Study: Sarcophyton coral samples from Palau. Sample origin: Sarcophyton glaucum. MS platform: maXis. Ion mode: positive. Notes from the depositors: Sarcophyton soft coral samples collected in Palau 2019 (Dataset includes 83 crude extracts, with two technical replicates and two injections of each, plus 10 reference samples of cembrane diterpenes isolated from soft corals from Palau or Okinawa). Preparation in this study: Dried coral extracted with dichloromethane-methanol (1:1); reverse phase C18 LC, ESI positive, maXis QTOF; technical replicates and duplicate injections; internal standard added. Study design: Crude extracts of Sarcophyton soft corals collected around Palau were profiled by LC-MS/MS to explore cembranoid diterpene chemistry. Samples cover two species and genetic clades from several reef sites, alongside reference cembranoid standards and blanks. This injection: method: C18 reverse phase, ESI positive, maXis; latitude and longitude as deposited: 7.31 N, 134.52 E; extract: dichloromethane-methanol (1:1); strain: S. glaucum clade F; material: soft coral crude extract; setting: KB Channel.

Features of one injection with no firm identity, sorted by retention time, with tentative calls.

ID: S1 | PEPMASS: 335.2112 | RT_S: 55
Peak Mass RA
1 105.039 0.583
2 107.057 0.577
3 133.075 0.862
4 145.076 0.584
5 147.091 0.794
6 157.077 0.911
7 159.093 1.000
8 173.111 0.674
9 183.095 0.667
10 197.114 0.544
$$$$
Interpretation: Low-mass fragments fit 147.091 C9H11N2+, 145.076 C9H9N2+. No formula scored well. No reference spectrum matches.

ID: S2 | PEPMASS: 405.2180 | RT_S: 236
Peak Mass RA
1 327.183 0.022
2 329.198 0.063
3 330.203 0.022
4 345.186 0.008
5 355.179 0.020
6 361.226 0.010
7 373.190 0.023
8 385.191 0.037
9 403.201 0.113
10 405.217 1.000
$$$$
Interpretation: Formula candidates: C25H29N2O3+, score 0.61. The first would be C25H28N2O3 as [M+H]+. Under C25H29N2O3+: fragment formulas: 373.190 C24H25N2O2+, 345.186 C24H25O2+. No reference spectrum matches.

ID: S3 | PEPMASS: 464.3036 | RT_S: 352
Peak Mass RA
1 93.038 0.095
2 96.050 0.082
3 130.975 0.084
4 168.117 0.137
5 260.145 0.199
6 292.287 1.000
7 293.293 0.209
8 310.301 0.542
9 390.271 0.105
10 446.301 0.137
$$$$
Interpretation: No formula scored well. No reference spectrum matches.
